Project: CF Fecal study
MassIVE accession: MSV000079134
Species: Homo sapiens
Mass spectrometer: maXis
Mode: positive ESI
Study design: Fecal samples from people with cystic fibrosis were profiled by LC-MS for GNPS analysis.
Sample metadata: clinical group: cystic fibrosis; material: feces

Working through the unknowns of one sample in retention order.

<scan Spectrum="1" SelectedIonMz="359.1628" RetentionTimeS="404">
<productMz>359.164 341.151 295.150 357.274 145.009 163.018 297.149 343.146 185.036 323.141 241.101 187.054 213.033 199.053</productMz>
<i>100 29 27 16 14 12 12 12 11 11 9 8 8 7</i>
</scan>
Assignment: Best ion formula, uncertain: C16H27N2O5S+. A better scan would help confirm this.

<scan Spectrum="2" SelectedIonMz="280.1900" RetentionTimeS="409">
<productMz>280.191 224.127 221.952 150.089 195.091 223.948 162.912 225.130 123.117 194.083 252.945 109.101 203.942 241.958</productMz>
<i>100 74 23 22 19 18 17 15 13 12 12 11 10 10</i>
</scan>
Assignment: Ion formula C16H26NO3+; adduct and structure open.

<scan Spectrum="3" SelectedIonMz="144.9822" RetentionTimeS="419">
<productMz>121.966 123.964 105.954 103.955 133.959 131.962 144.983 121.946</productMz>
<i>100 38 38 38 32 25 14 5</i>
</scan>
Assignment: Likely inorganic or metal-containing ion. Estimated probability 0.80.

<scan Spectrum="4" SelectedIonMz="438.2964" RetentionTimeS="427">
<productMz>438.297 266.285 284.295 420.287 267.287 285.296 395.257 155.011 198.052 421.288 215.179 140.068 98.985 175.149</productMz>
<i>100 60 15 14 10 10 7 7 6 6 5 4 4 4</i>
<ion>"C21H45NO6P+ (precursor)" "C18H36N+" "C18H38NO+" "C21H43NO5P+ (loss of H2O)" "" "" "C19H40O6P+ (loss of C2H5N)" "C3H8O5P+" "C5H13NO5P+" "" "C16H23+" "" "H4O4P+" "C13H19+"</ion>
</scan>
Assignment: A weak lead: LPE O-16:1, C21H44NO6P, [M+H]+. Estimated probability 0.58.

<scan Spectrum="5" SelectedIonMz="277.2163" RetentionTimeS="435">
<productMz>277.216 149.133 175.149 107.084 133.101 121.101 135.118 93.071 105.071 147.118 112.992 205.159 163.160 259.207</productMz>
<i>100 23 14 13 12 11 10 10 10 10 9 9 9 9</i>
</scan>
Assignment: Ion formula C18H29O2+; adduct and structure open.

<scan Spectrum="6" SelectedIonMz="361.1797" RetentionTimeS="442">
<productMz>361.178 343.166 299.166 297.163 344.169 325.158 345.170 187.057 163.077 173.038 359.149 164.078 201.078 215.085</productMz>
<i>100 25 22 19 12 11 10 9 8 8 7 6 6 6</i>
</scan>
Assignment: Mass differences fit 2 H2O to 325.158, CH2O2 + H2O to 297.163.

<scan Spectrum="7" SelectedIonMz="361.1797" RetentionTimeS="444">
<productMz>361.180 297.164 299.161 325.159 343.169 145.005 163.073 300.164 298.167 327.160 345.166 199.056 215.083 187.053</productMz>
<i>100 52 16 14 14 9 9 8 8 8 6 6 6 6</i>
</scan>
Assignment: Mass differences fit H2O to 343.169, 2 H2O to 325.159, CH2O2 + H2O to 297.164.

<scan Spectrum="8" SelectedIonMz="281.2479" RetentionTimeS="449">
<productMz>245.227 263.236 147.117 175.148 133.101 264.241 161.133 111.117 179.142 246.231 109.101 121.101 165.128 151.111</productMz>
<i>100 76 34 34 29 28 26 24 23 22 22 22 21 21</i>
<ion>"C18H29+ (loss of 2 H2O)" "C18H31O+ (loss of H2O)" "C11H15+" "" "C10H13+" "" "" "C8H15+" "C12H19O+" "" "C8H13+" "C9H13+" "C11H17O+" "C10H15O+"</ion>
</scan>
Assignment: Ion C18H33O2+, likely [M+H]+ of C18H32O2; structure open. Estimated probability 0.80.

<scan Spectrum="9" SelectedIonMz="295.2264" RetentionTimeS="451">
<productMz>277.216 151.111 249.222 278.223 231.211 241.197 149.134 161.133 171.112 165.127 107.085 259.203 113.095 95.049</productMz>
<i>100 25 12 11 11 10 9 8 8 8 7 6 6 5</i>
<ion>"C18H29O2+ (loss of H2O)" "C10H15O+" "C17H29O+ (loss of CH2O2)" "C18H30O2+•" "C17H27+ (loss of CH2O2 + H2O)" "" "" "C12H17+" "" "C11H17O+" "C8H11+" "" "" "C6H7O+"</ion>
</scan>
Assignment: Ion C18H31O3+, likely [M+H]+ of C18H30O3; structure open. Estimated probability 0.81.

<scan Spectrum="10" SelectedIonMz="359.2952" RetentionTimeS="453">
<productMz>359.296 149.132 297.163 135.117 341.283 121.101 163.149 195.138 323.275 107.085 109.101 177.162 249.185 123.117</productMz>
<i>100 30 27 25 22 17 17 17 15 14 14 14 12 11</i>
<ion>"C24H39O2+ (precursor)" "C11H17+" "" "C10H15+" "C24H37O+ (loss of H2O)" "C9H13+" "C12H19+" "C12H19O2+" "C24H35+ (loss of 2 H2O)" "C8H11+" "C8H13+" "" "C16H25O2+" "C9H15+"</ion>
</scan>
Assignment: Tentatively Lithocholic acid, CC(CCC(=O)O)C1CCC2C3CCC4CC(O)CCC4(C)C3CCC12C (C24H40O3, [M+H-H2O]+). Estimated probability 0.51.
Candidates for C24H40O3 [M+H-H2O]+, with the chance of each: Lithocholic acid, CC(CCC(=O)O)C1CCC2C3CCC4CC(O)CCC4(C)C3CCC12C: 0.51; CC(CCC(=O)O)C1CCC2C3CCC4(O)CCCCC4(C)C3CCC12C: 0.04; CC(CCC(=O)O)C1CCC2C3CCC4CCCC(O)C4(C)C3CCC12C: 0.04; not listed: 0.41

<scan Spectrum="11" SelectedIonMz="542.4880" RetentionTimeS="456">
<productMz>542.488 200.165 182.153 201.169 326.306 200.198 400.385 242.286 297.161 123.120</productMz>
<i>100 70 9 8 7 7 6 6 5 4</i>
<ion>"C31H64N3O4+ (precursor)" "C11H22NO2+" "C11H20NO+" "" "C20H40NO2+" "" "" "" "" ""</ion>
</scan>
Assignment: Best ion formula, uncertain: C31H64N3O4+. Estimated probability 0.58.

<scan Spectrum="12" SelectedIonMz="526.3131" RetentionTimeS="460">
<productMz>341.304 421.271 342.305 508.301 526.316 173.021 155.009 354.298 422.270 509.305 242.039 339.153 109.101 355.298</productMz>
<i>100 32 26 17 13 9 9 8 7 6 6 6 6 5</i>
<ion>"C21H41O3+" "C21H42O6P+" "" "C24H47NO8P+ (loss of H2O)" "C24H49NO9P+ (precursor)" "C3H10O6P+" "C3H8O5P+" "" "" "" "" "" "C8H13+" ""</ion>
</scan>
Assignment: Likely the lipid LPS 18:0 (C24H48NO9P, [M+H]+). Estimated probability 0.74.

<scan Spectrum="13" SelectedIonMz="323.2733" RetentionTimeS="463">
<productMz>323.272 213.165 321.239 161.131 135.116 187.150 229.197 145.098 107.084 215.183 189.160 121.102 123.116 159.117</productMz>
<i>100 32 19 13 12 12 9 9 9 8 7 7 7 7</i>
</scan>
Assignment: Ion formula C24H35+; adduct and structure open. Another ion of the same compound would help confirm this.

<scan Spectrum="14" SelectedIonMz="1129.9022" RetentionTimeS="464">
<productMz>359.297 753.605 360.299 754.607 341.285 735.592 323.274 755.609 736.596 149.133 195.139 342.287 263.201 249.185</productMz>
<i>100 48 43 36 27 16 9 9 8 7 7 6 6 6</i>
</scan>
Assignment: Low-mass fragments fit 149.133 C11H17+.

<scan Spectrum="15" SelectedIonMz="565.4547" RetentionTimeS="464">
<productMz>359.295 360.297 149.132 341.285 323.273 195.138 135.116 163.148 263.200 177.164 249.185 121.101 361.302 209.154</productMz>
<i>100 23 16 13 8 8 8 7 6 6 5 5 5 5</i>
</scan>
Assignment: Low-mass fragments fit 163.148 C12H19+, 149.132 C11H17+, 135.116 C10H15+.

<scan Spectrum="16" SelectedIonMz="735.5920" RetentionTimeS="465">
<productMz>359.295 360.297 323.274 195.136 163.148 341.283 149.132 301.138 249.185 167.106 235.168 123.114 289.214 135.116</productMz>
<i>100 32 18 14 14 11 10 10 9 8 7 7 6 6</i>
<ion>"C24H39O2+" "" "C24H35+" "" "C12H19+" "C24H37O+" "C11H17+" "" "C16H25O2+" "C10H15O2+" "C15H23O2+" "" "" "C10H15+"</ion>
</scan>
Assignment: Tentatively CC(CCC(=O)OC1CCC2(C)C(CCC3C2CCC2(C)C(C(C)CCC(=O)O)CCC32)C1)C1CCC2C3CCC4CC(O)CCC4(C)C3CCC12C or a related isomer (C48H78O5, [M+H]+). Estimated probability 0.51.
Candidates for C48H78O5 [M+H]+, with the chance of each: CC(CCC(=O)OC1CCC2(C)C(CCC3C2CCC2(C)C(C(C)CCC(=O)O)CCC32)C1)C1CCC2C3CCC4CC(O)CCC4(C)C3CCC12C: 0.25; CC(CCC(=O)OC(=O)CCC(C)C1CCC2C3CCC4CC(O)CCC4(C)C3CCC12C)C1CCC2C3CCC4CC(O)CCC4(C)C3CCC12C: 0.04; not listed: 0.71

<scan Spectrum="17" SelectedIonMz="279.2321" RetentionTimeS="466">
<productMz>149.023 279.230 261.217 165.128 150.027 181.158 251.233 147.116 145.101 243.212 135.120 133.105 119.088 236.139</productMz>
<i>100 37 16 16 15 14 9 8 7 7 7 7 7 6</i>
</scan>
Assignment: Ion formula C18H31O2+; adduct and structure open. A better scan would help confirm this. Much of the strong signal is not assigned to this ion.

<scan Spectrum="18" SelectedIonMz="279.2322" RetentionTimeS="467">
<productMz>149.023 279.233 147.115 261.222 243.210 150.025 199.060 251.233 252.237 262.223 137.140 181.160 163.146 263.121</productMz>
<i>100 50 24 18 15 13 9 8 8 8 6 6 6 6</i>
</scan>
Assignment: Best ion formula, uncertain: C18H31O2+. Much of the strong signal is not assigned to this ion.

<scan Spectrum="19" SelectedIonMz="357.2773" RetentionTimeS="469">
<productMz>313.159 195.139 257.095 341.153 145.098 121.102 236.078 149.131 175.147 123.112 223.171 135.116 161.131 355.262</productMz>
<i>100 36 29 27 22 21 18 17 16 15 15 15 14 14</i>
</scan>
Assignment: Ion formula C24H37O2+; adduct and structure open. A better scan would help confirm this. Much of the strong signal is not assigned to this ion.

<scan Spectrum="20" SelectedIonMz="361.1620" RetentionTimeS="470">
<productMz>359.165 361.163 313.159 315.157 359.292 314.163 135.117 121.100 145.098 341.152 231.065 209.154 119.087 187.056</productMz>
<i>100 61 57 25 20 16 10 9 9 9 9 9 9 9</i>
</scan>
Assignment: Best ion formula, uncertain: C18H26NaO6+. Much of the strong signal is not assigned to this ion.

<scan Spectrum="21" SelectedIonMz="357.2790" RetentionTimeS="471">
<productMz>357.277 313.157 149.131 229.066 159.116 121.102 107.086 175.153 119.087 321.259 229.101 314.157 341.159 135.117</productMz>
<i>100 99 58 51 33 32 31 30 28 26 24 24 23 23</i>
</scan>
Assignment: Best ion formula, uncertain: C24H37O2+. Much of the strong signal is not assigned to this ion.

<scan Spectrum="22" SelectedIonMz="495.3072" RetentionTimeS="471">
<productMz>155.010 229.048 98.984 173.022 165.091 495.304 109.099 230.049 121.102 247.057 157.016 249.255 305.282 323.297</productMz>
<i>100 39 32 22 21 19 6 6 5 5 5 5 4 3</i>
<ion>"C3H8O5P+" "C6H14O7P+" "H4O4P+" "C3H10O6P+" "C10H13O2+" "C24H48O8P+ (precursor)" "" "" "C9H13+" "C6H16O8P+" "" "" "" ""</ion>
</scan>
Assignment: Likely the lipid LPG O-18:2 (C24H47O8P, [M+H]+). Estimated probability 0.73.

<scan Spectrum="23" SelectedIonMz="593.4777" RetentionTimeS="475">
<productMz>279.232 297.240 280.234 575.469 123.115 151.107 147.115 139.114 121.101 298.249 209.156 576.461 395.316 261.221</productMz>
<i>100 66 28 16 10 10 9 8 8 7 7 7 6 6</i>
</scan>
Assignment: Possibly a dimer of the ion at 297.240. Mass differences fit H2O to 575.469. Low-mass fragments fit 151.107 C5H15N2O3+, 121.101 C9H13+.

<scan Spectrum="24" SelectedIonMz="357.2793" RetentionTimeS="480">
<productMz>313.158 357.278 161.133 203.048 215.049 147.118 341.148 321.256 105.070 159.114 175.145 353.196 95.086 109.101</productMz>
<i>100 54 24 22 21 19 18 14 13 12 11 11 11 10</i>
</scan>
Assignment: Best ion formula, uncertain: C24H37O2+. Much of the strong signal is not assigned to this ion.

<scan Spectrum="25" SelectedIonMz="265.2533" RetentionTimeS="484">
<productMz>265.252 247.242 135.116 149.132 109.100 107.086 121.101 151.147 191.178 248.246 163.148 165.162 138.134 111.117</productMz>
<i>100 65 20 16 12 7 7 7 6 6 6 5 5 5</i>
<ion>"C18H33O+ (precursor)" "C18H31+ (loss of H2O)" "C10H15+" "C11H17+" "" "C8H11+" "C9H13+" "C11H19+" "" "" "C12H19+" "" "" "C8H15+"</ion>
</scan>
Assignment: Ion formula C18H33O+; adduct and structure open. Class: Fatty Acyls. Estimated probability 1.00.

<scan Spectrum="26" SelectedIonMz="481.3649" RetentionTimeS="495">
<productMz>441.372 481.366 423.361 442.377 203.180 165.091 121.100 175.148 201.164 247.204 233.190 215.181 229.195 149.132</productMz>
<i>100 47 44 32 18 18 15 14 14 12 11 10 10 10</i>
<ion>"" "C30H50NaO3+ (precursor)" "" "" "C15H23+" "C10H13O2+" "C9H13+" "C13H19+" "C15H21+" "C15H28NaO+" "C16H25O+" "" "C17H25+" "C11H17+"</ion>
</scan>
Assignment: Ion C30H50NaO3+, likely [M+Na]+ of C30H50O3; structure open. Estimated probability 0.84.

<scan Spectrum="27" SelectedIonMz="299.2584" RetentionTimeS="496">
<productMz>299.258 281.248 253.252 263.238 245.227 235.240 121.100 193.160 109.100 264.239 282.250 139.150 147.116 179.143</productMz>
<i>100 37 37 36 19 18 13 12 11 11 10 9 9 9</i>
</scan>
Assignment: Ion C18H35O3+, likely [M+H]+ of C18H34O3; structure open.

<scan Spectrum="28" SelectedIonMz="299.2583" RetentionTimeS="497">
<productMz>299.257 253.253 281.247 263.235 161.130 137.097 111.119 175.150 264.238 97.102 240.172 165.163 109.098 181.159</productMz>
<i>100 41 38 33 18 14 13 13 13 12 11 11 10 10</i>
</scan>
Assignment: Ion formula C18H35O3+; adduct and structure open.

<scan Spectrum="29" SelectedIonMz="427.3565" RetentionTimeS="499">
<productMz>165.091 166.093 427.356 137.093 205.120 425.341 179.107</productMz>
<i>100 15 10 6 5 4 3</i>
<ion>"C10H13O2+" "" "C29H47O2+ (precursor)" "" "" "" ""</ion>
</scan>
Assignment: Ion C29H47O2+, likely [M+H]+ of C29H46O2; structure open. Class: Prenol lipids. Estimated probability 0.76.
Candidates for C29H46O2 [M+H]+, with the chance of each: CC(C)=CCCC(C)=CCCC(C)CCCC1(C)CCc2c(C)c(O)c(C)c(C)c2O1: 0.30; CC(C)=CCCC(C)=CCCC(C)=CCCC(C)CCc1c(C)c(O)c(C)c(C)c1O: 0.08; not listed: 0.62
